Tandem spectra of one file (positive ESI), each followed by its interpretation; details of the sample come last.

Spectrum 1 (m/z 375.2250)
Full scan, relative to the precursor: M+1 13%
58.066 102 C3H8N+
59.074 25
60.082 24 C3H10N+
77.937 6
82.066 26 C5H8N+
84.081 44 C5H10N+
85.053 11
100.076 145 C5H10NO+
110.061 7 C6H8NO+
117.103 128 C5H13N2O+
127.086 6 C6H11N2O+
169.097 55 C8H13N2O2+
187.108 7 C8H15N2O3+
228.171 49 C11H22N3O2+
246.181 16 C11H24N3O3+
375.224 999 C16H31N4O6+ (precursor)
Best ion formula, uncertain: C16H31N4O6+. Observed at 15.4 min.

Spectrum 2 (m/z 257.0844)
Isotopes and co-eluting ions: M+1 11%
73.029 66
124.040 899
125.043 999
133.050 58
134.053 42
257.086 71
Best ion formula, uncertain: C11H14NO6+. The selected precursor is its M+1 isotope peak. Observed at 10.2 min.

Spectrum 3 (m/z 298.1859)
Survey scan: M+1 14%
81.045 98 C4H5N2+
94.053 55
121.076 110 C7H9N2+
122.073 80
122.083 85
133.076 72 C8H9N2+
148.087 111 C8H10N3+
166.098 82 C8H12N3O+
193.109 183 C9H13N4O+
239.114 999 C10H15N4O3+ loss of C3H9N
298.187 791 C13H24N5O3+ (precursor)
Likely Diphthamide, C[N+](C)(C)C(CCc1nc(CC(N)C(=O)O)c[nH]1)C(N)=O (C13H24N5O3, [M]+). Observed at 17.0 min.
Possible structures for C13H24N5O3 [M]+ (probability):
- Diphthamide, C[N+](C)(C)C(CCc1nc(CC(N)C(=O)O)c[nH]1)C(N)=O 0.72
- none of these 0.28

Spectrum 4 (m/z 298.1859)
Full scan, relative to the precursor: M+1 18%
81.045 75 C4H5N2+
94.053 54
121.076 119 C7H9N2+
122.072 55
122.084 83
133.075 51 C8H9N2+
148.087 85 C8H10N3+
166.098 76 C8H12N3O+
193.109 192 C9H13N4O+
239.114 999 C10H15N4O3+ loss of C3H9N
298.188 788 C13H24N5O3+ (precursor)
Likely Diphthamide, C[N+](C)(C)C(CCc1nc(CC(N)C(=O)O)c[nH]1)C(N)=O (C13H24N5O3, [M]+). Observed at 16.9 min.
Possible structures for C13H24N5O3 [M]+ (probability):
- Diphthamide, C[N+](C)(C)C(CCc1nc(CC(N)C(=O)O)c[nH]1)C(N)=O 0.72
- none of these 0.28

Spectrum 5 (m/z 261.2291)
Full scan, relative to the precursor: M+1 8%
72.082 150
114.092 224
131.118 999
Possibly a dimer of the ion at 131.118. By mass alone: 114.092 C6H12NO+, 72.082 C4H10N+. Tentative formulas, best first: C12H29N4O2+ (53% of fragment height). Observed at 15.7 min.

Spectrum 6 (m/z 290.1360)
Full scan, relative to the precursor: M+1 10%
60.057 13
69.034 21 C4H5O+
86.061 46 C4H8NO+
87.045 64 C4H7O2+
97.029 10 C5H5O2+
98.061 7 C5H8NO+
111.056 5 C5H7N2O+
128.082 5 C5H10N3O+
144.066 6 C6H10NO3+
146.092 33 C5H12N3O2+
272.125 22 C11H18N3O5+ loss of H2O
290.135 999 C11H20N3O6+ (precursor)
Best ion formula, uncertain: C11H20N3O6+. Observed at 11.7 min.

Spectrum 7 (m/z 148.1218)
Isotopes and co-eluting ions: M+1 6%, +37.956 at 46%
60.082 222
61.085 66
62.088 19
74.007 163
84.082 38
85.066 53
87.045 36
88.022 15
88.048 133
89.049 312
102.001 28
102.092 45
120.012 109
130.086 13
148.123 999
Precursor loses C3H9N to 89.049. By mass alone: 102.092 C5H12NO+. Observed at 9.9 min.

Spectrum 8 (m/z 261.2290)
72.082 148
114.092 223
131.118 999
Possibly a dimer of the ion at 131.118. Tentative formulas, best first: C12H29N4O2+ (69% of fragment height). The first would be C12H28N4O2 as [M+H]+. Under C12H29N4O2+: fragments: 131.118 C6H15N2O+, 114.092 C6H12NO+, 72.082 C4H10N+. Observed at 15.8 min.

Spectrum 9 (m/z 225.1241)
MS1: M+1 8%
56.050 47 C3H6N+
67.055 46 C5H7+
84.082 999 C5H10N+
96.045 245 C5H6NO+
130.087 736 C6H12NO2+ loss of C5H5NO
225.123 697 C11H17N2O3+ (precursor)
Ion formula C11H17N2O3+; adduct and structure open. Class: Carboxylic acids and derivatives. Observed at 11.7 min.
Possible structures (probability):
- 2-amino-6-(3-hydroxypyridin-1-ium-1-yl)hexanoic acid, NC(CCCC[n+]1cccc(O)c1)C(=O)O as [M]+ 0.30
- NC(CCCCn1ccc(=O)cc1)C(=O)O as [M+H]+ (in silico) 0.04
- none of these 0.66

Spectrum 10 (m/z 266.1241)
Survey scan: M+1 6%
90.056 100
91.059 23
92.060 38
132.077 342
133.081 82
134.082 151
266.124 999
Best ion formula, uncertain: C10H20NO7+. This ion alone may not settle the call. Observed at 11.2 min.

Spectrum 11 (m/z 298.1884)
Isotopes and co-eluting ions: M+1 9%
81.045 83 C4H5N2+
94.053 47
121.076 120 C7H9N2+
122.072 67 C6H8N3+
122.084 74
133.076 51 C8H9N2+
148.087 114 C8H10N3+
166.098 89 C8H12N3O+
178.097 43 C9H12N3O+
193.109 177 C9H13N4O+
239.114 999 C10H15N4O3+ loss of C3H9N
298.188 762 C13H24N5O3+ (precursor)
[M]+ of C13H24N5O3; best candidate, uncertain: Diphthamide, C[N+](C)(C)C(CCc1nc(CC(N)C(=O)O)c[nH]1)C(N)=O. This scan alone may not settle the call. Observed at 17.0 min.
Possible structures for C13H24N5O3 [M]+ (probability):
- Diphthamide, C[N+](C)(C)C(CCc1nc(CC(N)C(=O)O)c[nH]1)C(N)=O 0.67
- none of these 0.33

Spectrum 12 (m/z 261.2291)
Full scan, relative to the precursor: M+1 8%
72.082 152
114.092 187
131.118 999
Possibly a dimer of the ion at 131.118. Tentative formulas, best first: C12H29N4O2+ (62% of fragment height). The first would be C12H28N4O2 as [M+H]+. Under C12H29N4O2+: main product ions: 131.118 C6H15N2O+, 114.092 C6H12NO+, 72.082 C4H10N+. Observed at 15.7 min.

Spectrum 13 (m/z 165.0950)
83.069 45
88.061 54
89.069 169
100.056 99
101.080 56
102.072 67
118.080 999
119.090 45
Best ion formula, uncertain: C6H14NO4+. The selected precursor is its M+1 isotope peak. The spectrum may be mixed. Observed at 10.9 min.

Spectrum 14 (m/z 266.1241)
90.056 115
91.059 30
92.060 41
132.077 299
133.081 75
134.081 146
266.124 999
Best ion formula, uncertain: C10H20NO7+. This ion alone may not settle the call. Observed at 11.1 min.

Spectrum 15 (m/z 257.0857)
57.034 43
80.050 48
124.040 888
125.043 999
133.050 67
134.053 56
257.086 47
Ion formula C11H14NO6+; adduct and structure open. The selected precursor is its M+1 isotope peak. Observed at 10.1 min.

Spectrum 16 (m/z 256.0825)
124.040 999 C6H6NO2+
133.050 71 C5H9O4+
Likely ribosylnicotinic acid, O=C([O-])c1ccc[n+](C2OC(CO)C(O)C2O)c1 (C11H14NO6, [M]+). Class: Organooxygen compounds. Observed at 9.9 min.
Possible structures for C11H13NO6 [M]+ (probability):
- ribosylnicotinic acid, O=C([O-])c1ccc[n+](C2OC(CO)C(O)C2O)c1 0.83
- none of these 0.17

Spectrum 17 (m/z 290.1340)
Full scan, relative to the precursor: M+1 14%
69.034 17 C4H5O+
69.059 5
81.936 5
81.943 6
86.061 59 C4H8NO+
87.045 87 C4H7O2+
97.029 14 C5H5O2+
98.061 7 C5H8NO+
111.056 6 C5H7N2O+
128.083 7 C5H10N3O+
144.066 6 C6H10NO3+
146.093 39 C5H12N3O2+
272.126 25
290.135 999 C11H20N3O6+ (precursor)
Best ion formula, uncertain: C11H20N3O6+. Observed at 11.7 min.

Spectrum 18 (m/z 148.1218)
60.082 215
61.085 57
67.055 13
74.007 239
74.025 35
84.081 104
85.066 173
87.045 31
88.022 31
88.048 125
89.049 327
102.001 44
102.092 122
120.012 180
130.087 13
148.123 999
Precursor loses C3H9N to 89.049. By mass alone: 102.092 C5H12NO+. The spectrum may be mixed. Observed at 9.8 min.

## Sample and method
Species: Homo sapiens
MS platform: Thermo Q Exactive HF hybrid Orbitrap
Sample metadata: time: infancy; material: feces; clinical group: not peanut allergic (tolerant); chromatography: HILIC; SeQuant ZIC-pHILIC (150 x 2.1 mm,5um); allergic infant: Tolerant infant
Study: Stool global metabolite levels in peanut allergy (Part 2)
